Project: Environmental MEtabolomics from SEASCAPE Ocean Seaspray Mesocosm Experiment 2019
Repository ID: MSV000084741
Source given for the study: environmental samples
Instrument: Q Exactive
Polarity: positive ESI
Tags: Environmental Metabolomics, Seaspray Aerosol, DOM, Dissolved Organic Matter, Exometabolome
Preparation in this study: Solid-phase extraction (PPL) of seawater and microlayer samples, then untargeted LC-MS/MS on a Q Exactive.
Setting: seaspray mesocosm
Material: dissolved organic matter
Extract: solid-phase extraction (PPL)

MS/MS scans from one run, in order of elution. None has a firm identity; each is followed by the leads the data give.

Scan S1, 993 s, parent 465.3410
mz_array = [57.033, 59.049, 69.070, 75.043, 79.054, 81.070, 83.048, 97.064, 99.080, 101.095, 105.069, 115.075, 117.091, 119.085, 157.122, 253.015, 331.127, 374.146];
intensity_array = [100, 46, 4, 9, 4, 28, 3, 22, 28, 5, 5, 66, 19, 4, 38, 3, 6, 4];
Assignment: Ion C24H49O8+, likely [M+H]+ of C24H48O8; structure open. Class: Organooxygen compounds. Estimated probability 0.88.
Fragment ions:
57.033 C3H5O+
59.049 C3H7O+
75.043 C3H7O2+
81.070 C6H9+
97.064 C6H9O+
99.080 C6H11O+
101.095 C6H13O+
105.069 C8H9+
115.075 C6H11O2+
117.091 C6H13O2+
157.122 C9H17O2+
Possible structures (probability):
C=CCOCC(C)OCC(C)OCC(C)OCC(C)OCC(C)OCC(C)OCC(C)O as [M+H]+ (in silico) 0.16
PPG (8), CC(O)COC(C)COC(C)COC(C)COC(C)COC(C)COC(C)COC(C)CO as [M+H-H2O]+ 0.10
none of these 0.74

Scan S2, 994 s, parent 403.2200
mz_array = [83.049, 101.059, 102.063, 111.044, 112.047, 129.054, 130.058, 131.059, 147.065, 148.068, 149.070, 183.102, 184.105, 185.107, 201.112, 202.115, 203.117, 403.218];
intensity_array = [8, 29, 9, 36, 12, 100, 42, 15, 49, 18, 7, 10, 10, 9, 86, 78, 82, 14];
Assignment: Reads as magnesium adduct ion (MgC16H35N4O4S+). Estimated probability 0.52.

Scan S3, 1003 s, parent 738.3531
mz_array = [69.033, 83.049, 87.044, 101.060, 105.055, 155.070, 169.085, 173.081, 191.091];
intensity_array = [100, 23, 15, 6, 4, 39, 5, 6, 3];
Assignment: Ion C33H56NO17+, likely [M+NH4]+ of C33H52O17; structure open. Class: Carboxylic acids and derivatives. Estimated probability 0.78.
Fragment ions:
69.033 C4H5O+
83.049 C5H7O+
87.044 C4H7O2+
101.060 C5H9O2+
155.070 C8H11O3+
169.085 C9H13O3+
173.081 C8H13O4+
Possible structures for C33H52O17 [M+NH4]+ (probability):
COC(=O)CC(C)OC(=O)CC(C)OC(=O)CC(C)OC(=O)CC(C)OC(=O)CC(C)OC(=O)CC(C)OC(=O)CC(C)OC(=O)CC(C)O (in silico) 0.20
none of these 0.80

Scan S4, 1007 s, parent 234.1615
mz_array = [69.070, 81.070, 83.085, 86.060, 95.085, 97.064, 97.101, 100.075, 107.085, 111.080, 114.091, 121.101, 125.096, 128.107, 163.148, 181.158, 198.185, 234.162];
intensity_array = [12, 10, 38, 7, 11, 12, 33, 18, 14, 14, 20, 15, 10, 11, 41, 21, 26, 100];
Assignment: Best ion formula, uncertain: C12H25ClNO+. Estimated probability 0.79.
Fragment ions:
69.070 C5H9+
81.070 C6H9+
83.085 C6H11+
86.060 C4H8NO+
95.085 C7H11+
97.064 C6H9O+
97.101 C7H13+
100.075 C5H10NO+
107.085 C8H11+
111.080 C7H11O+
114.091 C6H12NO+
121.101 C9H13+
125.096 C8H13O+
128.107 C7H14NO+
198.185 C12H24NO+ (HCl lost)
234.162 C12H25ClNO+ precursor

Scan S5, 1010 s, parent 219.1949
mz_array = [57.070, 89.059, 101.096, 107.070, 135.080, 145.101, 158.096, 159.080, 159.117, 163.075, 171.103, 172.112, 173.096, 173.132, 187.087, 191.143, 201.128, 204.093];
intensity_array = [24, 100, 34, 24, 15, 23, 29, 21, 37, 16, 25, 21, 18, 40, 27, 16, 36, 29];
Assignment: Best ion formula, uncertain: C12H27O3+.

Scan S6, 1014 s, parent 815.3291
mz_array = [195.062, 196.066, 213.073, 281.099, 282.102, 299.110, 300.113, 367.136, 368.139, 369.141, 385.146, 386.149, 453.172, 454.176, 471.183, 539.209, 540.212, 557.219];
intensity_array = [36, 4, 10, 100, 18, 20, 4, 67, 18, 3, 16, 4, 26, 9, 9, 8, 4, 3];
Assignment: [M+Na]+ of C36H56O19, probably CC(O)CC(=O)OC(C)CC(=O)OC(C)CC(=O)OC(C)CC(=O)OC(C)CC(=O)OC(C)CC(=O)OC(C)CC(=O)OC(C)CC(=O)OC(C)CC(=O)O. Class: Carboxylic acids and derivatives. Estimated probability 0.78.
Fragment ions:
195.062 C8H12NaO4+
213.073 C8H14NaO5+
281.099 C12H18NaO6+
299.110 C12H20NaO7+
367.136 C16H24NaO8+
385.146 C16H26NaO9+
453.172 C20H30NaO10+
471.183 C20H32NaO11+
539.209 C24H36NaO12+
Possible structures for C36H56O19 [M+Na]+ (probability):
CC(O)CC(=O)OC(C)CC(=O)OC(C)CC(=O)OC(C)CC(=O)OC(C)CC(=O)OC(C)CC(=O)OC(C)CC(=O)OC(C)CC(=O)OC(C)CC(=O)O 0.78
none of these 0.22

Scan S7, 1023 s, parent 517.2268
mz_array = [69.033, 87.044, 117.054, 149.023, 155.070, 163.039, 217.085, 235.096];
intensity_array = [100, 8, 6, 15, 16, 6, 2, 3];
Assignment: Best ion formula, uncertain: C24H37O12+. Estimated probability 0.78.
Fragment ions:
69.033 C4H5O+
87.044 C4H7O2+
117.054 C5H9O3+
149.023 C8H5O3+
155.070 C8H11O3+
163.039 C9H7O3+
Possible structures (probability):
CC1CC(=O)OC(C)CC(=O)OC(C)CC(=O)OC(C)CC(=O)OC(C)CC(=O)OC(C)CC(=O)O1 as [M+H]+ 0.27
CC(O)CC(=O)OC(C)CC(=O)OC(C)CC(=O)OC(C)CC(=O)OC(C)CC(=O)OC(C)CC(=O)O as [M+H-H2O]+ 0.13
3-(3-but-3-enoyloxybutanoyloxy)butanoic acid, C=CCC(=O)OC(C)CC(=O)OC(C)CC(=O)O as [2M+H]+ 0.06
C=C(C)C(=O)OCC(C)C(=O)OCC(C)C(=O)O as [2M+H]+ 0.03
none of these 0.51

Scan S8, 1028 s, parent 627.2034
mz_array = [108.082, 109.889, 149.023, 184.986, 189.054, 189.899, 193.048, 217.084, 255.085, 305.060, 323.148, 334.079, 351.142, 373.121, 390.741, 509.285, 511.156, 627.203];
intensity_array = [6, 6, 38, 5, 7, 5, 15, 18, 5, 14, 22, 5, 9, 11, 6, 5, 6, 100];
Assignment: Best ion formula, uncertain: C30H36NaO13+.

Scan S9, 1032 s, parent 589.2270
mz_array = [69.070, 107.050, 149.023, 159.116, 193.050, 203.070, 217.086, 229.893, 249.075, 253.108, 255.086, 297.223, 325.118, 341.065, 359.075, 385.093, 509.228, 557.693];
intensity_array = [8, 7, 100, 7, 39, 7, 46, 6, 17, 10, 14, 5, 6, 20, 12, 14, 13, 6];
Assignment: Ion C30H37O12+, likely [M+H]+ of C30H36O12; structure open. Estimated probability 0.73.
Fragment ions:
69.070 C5H9+
107.050 C7H7O+
149.023 C8H5O3+
159.116 C12H15+
193.050 C10H9O4+
203.070 C12H11O3+
217.086 C13H13O3+
249.075 C13H13O5+
255.086 C12H15O6+
341.065 C18H13O7+
359.075 C18H15O8+

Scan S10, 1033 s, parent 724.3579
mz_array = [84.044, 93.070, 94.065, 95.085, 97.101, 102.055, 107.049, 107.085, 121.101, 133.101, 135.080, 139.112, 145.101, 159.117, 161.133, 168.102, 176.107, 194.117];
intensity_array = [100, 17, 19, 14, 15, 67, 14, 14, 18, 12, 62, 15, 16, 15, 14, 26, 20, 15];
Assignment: Tentative formulas, best first: C29H58NO19+ (score 0.68, explains 96%). Assuming C29H58NO19+: peaks explained: 194.117 C11H16NO2+, 176.107 C11H14NO+, 168.102 C9H14NO2+, 161.133 C12H17+, 159.117 C12H15+, 145.101 C11H13+, 139.112 C9H15O+, 135.080 C9H11O+, 133.101 C10H13+, 121.101 C9H13+, 107.085 C8H11+, 107.049 C7H7O+, 97.101 C7H13+, 95.085 C7H11+, 93.070 C7H9+.

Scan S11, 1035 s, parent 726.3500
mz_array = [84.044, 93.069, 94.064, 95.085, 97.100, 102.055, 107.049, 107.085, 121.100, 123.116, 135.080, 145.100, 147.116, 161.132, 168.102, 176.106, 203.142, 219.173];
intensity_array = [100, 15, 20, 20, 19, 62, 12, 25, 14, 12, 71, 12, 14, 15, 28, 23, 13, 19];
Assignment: Small ions: 168.102 C9H14NO2+, 161.132 C12H17+, 147.116 C11H15+, 135.080 C9H11O+, 107.085 C8H11+, 107.049 C7H7O+, 102.055 C4H8NO2+, 95.085 C7H11+, 94.064 C6H8N+, 93.069 C7H9+, 84.044 C4H6NO+. Possible markers: 84.044 (glutamate or glutamine fragment).

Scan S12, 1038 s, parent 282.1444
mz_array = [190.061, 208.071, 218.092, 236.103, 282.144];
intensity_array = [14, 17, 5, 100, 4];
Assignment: [M+H]+ of C13H19N3O4; best candidate, uncertain: CCOC(=O)C(=CNc1cc(C)nn1C)C(=O)OCC. Estimated probability 0.52.
Fragment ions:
208.071 C9H10N3O3+ (C4H10O lost)
218.092 C11H12N3O2+ (C2H8O2 lost)
236.103 C11H14N3O3+ (C2H6O lost)
282.144 C13H20N3O4+ precursor
Possible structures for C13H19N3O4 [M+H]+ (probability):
CCOC(=O)C(=CNc1cc(C)nn1C)C(=O)OCC 0.52
CCOC(=O)C(=CNc1ccnn1CC)C(=O)OCC 0.06
CCOC(=O)Nc1cc(NC(=O)OCC)c(C)nc1C 0.05
none of these 0.37

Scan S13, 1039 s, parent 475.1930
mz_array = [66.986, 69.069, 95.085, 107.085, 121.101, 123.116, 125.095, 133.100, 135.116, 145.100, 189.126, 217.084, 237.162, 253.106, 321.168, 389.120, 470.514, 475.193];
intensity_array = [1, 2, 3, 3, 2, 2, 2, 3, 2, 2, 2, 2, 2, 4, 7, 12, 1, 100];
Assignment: Best ion formula, uncertain: C23H32NaO9+. This scan alone may not settle the call. Estimated probability 0.78.
Fragment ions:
69.069 C5H9+
95.085 C7H11+
107.085 C8H11+
121.101 C9H13+
123.116 C9H15+
125.095 C8H13O+
133.100 C10H13+
135.116 C10H15+
145.100 C11H13+
189.126 C13H17O+
237.162 C18H21+
253.106 C13H17O5+
321.168 C18H25O5+
389.120 C18H22NaO8+ (C5H10O lost)
475.193 C23H32NaO9+ precursor

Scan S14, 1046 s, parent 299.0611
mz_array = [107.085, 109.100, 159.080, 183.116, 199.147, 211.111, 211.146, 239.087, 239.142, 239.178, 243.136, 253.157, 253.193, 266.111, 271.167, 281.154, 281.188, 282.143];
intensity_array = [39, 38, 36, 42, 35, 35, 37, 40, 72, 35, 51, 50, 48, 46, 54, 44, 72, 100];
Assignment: No annotation.

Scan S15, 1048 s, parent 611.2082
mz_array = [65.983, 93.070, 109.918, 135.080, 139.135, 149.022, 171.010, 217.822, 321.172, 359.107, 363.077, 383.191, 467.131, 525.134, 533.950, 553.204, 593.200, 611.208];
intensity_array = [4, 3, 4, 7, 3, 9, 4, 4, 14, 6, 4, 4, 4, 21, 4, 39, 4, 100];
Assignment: Best ion formula, uncertain: C30H36NaO12+. Estimated probability 0.85.
Fragment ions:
93.070 C7H9+
135.080 C9H11O+
149.022 C8H5O3+
467.131 C23H24NaO9+
525.134 C25H26NaO11+ (C5H10O lost)
611.208 C30H36NaO12+ precursor

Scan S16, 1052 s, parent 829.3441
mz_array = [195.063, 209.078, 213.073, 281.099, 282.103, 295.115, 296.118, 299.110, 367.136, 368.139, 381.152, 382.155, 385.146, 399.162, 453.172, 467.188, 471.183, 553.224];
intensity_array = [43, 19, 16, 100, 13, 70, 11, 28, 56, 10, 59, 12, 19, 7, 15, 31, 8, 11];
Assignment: Best ion formula, uncertain: C37H58NaO19+. Estimated probability 0.59.
Fragment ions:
195.063 C8H12NaO4+
209.078 C9H14NaO4+
213.073 C8H14NaO5+
281.099 C12H18NaO6+
295.115 C13H20NaO6+
299.110 C12H20NaO7+
367.136 C16H24NaO8+
381.152 C17H26NaO8+
385.146 C16H26NaO9+
399.162 C17H28NaO9+
453.172 C20H30NaO10+
467.188 C21H32NaO10+
471.183 C20H32NaO11+
553.224 C25H38NaO12+

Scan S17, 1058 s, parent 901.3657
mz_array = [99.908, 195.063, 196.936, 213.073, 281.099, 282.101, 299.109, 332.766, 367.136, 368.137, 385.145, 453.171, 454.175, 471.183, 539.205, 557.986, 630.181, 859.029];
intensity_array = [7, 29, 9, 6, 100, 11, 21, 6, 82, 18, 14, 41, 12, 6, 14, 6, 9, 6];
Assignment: [M+Na]+ of C40H62O21, probably CC(O)CC(=O)OC(C)CC(=O)OC(C)CC(=O)OC(C)CC(=O)OC(C)CC(=O)OC(C)CC(=O)OC(C)CC(=O)OC(C)CC(=O)OC(C)CC(=O)OC(C)CC(=O)O. Class: Carboxylic acids and derivatives. Estimated probability 0.75.
Fragment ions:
213.073 C8H14NaO5+
281.099 C12H18NaO6+
299.109 C12H20NaO7+
367.136 C16H24NaO8+
385.145 C16H26NaO9+
453.171 C20H30NaO10+
471.183 C20H32NaO11+
Possible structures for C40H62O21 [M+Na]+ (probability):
CC(O)CC(=O)OC(C)CC(=O)OC(C)CC(=O)OC(C)CC(=O)OC(C)CC(=O)OC(C)CC(=O)OC(C)CC(=O)OC(C)CC(=O)OC(C)CC(=O)OC(C)CC(=O)O 0.75
none of these 0.25

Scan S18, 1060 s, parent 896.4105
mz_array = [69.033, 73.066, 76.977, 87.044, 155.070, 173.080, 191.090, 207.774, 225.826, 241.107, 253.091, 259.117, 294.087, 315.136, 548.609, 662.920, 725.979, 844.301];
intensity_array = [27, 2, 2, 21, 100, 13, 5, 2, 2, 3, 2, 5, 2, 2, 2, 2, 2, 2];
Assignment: [M+NH4]+ of C40H62O21, probably CC(O)CC(=O)OC(C)CC(=O)OC(C)CC(=O)OC(C)CC(=O)OC(C)CC(=O)OC(C)CC(=O)OC(C)CC(=O)OC(C)CC(=O)OC(C)CC(=O)OC(C)CC(=O)O. Class: Carboxylic acids and derivatives. Estimated probability 0.71.
Fragment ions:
69.033 C4H5O+
87.044 C4H7O2+
155.070 C8H11O3+
173.080 C8H13O4+
191.090 C8H15O5+
259.117 C12H19O6+
Possible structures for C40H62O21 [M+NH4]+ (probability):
CC(O)CC(=O)OC(C)CC(=O)OC(C)CC(=O)OC(C)CC(=O)OC(C)CC(=O)OC(C)CC(=O)OC(C)CC(=O)OC(C)CC(=O)OC(C)CC(=O)OC(C)CC(=O)O 0.71
none of these 0.29

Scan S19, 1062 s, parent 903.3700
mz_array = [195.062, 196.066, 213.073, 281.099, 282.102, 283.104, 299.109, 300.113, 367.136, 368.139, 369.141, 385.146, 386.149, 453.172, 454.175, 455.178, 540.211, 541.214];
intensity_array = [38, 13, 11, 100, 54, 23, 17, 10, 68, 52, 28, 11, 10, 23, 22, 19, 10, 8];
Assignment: Best ion formula, uncertain: C40H62NaO21+. The selected precursor is its M+2 isotope peak. Estimated probability 0.60.

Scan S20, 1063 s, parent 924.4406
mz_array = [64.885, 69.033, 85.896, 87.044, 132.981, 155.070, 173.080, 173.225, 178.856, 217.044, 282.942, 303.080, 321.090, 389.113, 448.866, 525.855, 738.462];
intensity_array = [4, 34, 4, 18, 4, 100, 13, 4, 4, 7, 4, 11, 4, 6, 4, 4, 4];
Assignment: Small ions: 155.070 C8H11O3+, 87.044 C4H7O2+, 69.033 C4H5O+.

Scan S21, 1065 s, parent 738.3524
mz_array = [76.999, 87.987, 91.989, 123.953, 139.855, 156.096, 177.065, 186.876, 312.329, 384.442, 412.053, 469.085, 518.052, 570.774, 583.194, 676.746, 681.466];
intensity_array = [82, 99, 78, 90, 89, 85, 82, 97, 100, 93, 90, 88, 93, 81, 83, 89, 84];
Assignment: Best ion formula, uncertain: C33H56NO17+. This scan alone may not settle the call.

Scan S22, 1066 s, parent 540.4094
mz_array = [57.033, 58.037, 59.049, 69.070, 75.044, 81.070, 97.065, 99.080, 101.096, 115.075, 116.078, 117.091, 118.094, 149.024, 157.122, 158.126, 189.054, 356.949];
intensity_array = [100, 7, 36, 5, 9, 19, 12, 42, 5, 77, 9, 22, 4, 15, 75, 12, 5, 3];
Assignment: Ion C27H58NO9+, likely [M+NH4]+ of C27H54O9; structure open. Class: Organooxygen compounds. Estimated probability 0.89.
Fragment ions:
57.033 C3H5O+
59.049 C3H7O+
69.070 C5H9+
75.044 C3H7O2+
81.070 C6H9+
97.065 C6H9O+
99.080 C6H11O+
101.096 C6H13O+
115.075 C6H11O2+
117.091 C6H13O2+
149.024 C8H5O3+
157.122 C9H17O2+
189.054 C11H9O3+
Possible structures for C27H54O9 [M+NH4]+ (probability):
C=CCOCC(C)OCC(C)OCC(C)OCC(C)OCC(C)OCC(C)OCC(C)OCC(C)O (in silico) 0.19
C=CCOC(C)COC(C)COC(C)COC(C)COC(C)COC(C)COC(C)COC(C)CO (in silico) 0.03
none of these 0.78

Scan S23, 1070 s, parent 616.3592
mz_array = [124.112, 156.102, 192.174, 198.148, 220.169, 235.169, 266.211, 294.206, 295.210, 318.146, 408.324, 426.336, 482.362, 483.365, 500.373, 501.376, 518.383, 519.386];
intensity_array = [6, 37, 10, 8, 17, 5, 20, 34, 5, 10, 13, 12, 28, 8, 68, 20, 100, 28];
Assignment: Neutral losses: H3PO4 to 518.383. Small ions: 156.102 C8H14NO2+, 124.112 C8H14N+.

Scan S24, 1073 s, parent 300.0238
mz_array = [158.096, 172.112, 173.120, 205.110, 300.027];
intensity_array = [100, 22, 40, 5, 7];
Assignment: No confident match or formula.

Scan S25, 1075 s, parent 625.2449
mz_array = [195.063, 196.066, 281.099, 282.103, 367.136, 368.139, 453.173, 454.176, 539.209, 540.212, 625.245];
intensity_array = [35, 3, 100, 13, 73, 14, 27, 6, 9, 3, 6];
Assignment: [M+Na]+ of C28H42O14; best candidate, uncertain: CC1CC(=O)OC(C)CC(=O)OC(C)CC(=O)OC(C)CC(=O)OC(C)CC(=O)OC(C)CC(=O)OC(C)CC(=O)O1. Class: Carboxylic acids and derivatives. Estimated probability 0.59.
Fragment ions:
195.063 C8H12NaO4+
281.099 C12H18NaO6+
367.136 C16H24NaO8+
453.173 C20H30NaO10+
539.209 C24H36NaO12+ (C4H6O2 lost)
625.245 C28H42NaO14+ precursor
Possible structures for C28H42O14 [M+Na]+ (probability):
CC1CC(=O)OC(C)CC(=O)OC(C)CC(=O)OC(C)CC(=O)OC(C)CC(=O)OC(C)CC(=O)OC(C)CC(=O)O1 0.59
CCC1OC(=O)C(CC)OC(=O)C(CC)OC(=O)C(CC)OC(=O)C(CC)OC(=O)C(CC)OC(=O)C(CC)OC1=O 0.06
none of these 0.35
